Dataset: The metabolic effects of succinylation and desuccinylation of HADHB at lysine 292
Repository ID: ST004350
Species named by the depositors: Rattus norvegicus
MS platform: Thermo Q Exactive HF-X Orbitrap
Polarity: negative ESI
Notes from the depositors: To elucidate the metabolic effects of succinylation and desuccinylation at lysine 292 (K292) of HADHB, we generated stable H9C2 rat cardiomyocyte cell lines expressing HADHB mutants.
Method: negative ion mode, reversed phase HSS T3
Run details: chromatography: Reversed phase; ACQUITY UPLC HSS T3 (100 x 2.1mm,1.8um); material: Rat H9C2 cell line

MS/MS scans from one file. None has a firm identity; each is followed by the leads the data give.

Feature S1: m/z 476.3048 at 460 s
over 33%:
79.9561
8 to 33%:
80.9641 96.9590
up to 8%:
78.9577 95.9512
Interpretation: Tentative composition C24H46NO6S-. Estimated probability 0.57.
Peak formulas, by exact mass: 80.9641: HO3S-; 96.9590: HO4S-

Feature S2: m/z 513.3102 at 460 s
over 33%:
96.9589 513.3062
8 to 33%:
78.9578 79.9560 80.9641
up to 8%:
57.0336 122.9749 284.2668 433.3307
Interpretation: [M-H]- of C24H50O9S; a weak lead is CCCCCCCCCCCCCCOCCOCCOCCOCCOCCOS(=O)(=O)O or something close to it. Likely class: Organic sulfuric acids and derivatives. Estimated probability 0.51.
Structure candidates for C24H50O9S [M-H]-, most likely first: CCCCCCCCCCCCCCOCCOCCOCCOCCOCCOS(=O)(=O)O (0.26); CCCCCCCCCCCCOCC(C)OCC(C)OCCOCCOCCOS(=O)(=O)O (in silico) (0.04); none of these (0.70)
Peak formulas, by exact mass: 80.9641: HO3S-; 96.9589: HO4S-; 122.9749: C2H3O4S-; 513.3062: C24H49O9S- precursor

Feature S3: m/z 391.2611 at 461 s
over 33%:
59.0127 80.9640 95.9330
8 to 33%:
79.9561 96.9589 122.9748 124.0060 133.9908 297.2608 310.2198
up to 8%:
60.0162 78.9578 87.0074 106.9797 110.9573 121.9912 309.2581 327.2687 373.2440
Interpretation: Ion formula C21H40ClO4-; adduct and structure open. Another ion of the same compound would help confirm this. Much of the strong signal is not assigned to this ion.

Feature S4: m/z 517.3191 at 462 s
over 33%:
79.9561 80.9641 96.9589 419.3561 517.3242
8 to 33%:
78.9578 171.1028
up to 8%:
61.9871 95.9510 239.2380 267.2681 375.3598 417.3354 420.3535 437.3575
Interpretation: Formula candidates: C27H49O7S- 0.23.

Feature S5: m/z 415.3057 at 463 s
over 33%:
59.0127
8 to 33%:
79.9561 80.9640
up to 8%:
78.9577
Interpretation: Tentative composition C23H43O6-. Estimated probability 0.89.
Peak formulas, by exact mass: 59.0127: C2H3O2-

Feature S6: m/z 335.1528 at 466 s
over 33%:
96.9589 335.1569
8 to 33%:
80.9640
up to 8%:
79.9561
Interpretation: Likely formula C15H28O6S ([M-H]-, ion C15H27O6S-). Estimated probability 0.84.
Structure candidates for C15H28O6S [M-H]-, most likely first: 10,11,12-Guaianetriol, CC1CCC2C1CC(C(C)(O)COS(=O)(=O)O)CCC2(C)O (0.26); none of these (0.74)
Peak formulas, by exact mass: 80.9640: HO3S-; 96.9589: HO4S-

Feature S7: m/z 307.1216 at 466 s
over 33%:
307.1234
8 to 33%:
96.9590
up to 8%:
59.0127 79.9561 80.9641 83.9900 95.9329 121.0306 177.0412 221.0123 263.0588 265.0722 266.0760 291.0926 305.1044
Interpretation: Losses from the precursor: C3H6 to 265.0722. Formula candidates: C13H23O6S- 0.30.

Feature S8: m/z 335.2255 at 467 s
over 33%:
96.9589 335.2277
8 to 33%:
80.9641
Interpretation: Formula candidates: C17H35O4S- 0.82. Top candidate: [M-H]- of C17H36O4S. Under C17H35O4S-: main product ions: 96.9589 HO4S-, 80.9641 HO3S-.

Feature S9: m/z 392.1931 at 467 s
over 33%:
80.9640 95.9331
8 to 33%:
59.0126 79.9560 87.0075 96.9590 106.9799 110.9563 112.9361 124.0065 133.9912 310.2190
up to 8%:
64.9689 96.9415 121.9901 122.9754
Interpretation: Small ions: 87.0075 C3H3O3-. Formula candidates: C18H34NO4S2- 0.12.

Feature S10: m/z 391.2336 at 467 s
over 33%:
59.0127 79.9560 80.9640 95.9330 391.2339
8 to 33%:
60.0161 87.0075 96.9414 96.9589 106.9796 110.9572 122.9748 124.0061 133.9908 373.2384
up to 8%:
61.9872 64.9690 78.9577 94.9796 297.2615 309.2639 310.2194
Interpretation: Small ions: 87.0075 C3H3O3-, 59.0127 C2H3O2-.

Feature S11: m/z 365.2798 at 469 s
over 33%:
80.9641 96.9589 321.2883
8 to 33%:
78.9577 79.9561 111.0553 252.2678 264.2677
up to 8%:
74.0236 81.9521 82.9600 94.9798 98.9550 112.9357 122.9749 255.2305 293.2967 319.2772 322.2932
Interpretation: Tentative composition C21H37N2O3-.

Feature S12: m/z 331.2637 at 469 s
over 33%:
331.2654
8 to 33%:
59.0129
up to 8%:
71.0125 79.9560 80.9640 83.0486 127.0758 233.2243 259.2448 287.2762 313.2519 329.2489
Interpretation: Losses from the precursor: H2O to 313.2519. Small ions: 127.0758 C7H11O2-, 59.0129 C2H3O2-.

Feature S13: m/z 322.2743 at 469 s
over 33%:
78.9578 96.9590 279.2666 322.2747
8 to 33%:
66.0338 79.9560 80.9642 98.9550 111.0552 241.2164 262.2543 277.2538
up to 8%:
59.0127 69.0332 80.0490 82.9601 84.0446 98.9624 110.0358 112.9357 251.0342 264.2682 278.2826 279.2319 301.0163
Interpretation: Tentative composition C20H36NO2-.

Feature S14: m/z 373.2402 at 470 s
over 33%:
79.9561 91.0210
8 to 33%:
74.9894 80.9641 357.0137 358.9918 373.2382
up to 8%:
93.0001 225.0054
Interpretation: Formula candidates: C20H37O4S- 0.11.

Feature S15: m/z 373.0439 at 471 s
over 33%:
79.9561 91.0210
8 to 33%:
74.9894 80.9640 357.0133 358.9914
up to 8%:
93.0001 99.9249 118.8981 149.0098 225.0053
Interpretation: Formula candidates: C11H17O12S- 0.13.

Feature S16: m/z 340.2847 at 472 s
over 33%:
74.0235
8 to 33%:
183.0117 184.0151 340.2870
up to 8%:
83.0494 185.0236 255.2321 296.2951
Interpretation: Likely N-octadecanoyl-glycine, CCCCCCCCCCCCCCCCCC(=O)NCC(=O)O or a close isomer (C20H39NO3, [M-H]-). Estimated probability 0.71.
Structure candidates for C20H39NO3 [M-H]-, most likely first: N-octadecanoyl-glycine, CCCCCCCCCCCCCCCCCC(=O)NCC(=O)O (0.71); none of these (0.29)
Peak formulas, by exact mass: 74.0235: C2H4NO2-; 83.0494: C5H7O-; 255.2321: C16H31O2-; 340.2870: C20H38NO3- precursor
